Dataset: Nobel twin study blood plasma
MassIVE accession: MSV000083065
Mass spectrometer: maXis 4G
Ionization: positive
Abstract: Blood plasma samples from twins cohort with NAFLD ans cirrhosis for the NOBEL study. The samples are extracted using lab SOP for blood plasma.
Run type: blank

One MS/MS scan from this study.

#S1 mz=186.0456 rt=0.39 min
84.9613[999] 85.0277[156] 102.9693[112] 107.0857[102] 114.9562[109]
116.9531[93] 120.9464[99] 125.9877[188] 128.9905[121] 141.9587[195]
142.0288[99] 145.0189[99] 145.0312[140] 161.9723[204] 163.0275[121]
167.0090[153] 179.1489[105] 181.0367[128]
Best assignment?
Small ions: 107.0857 C8H11+.
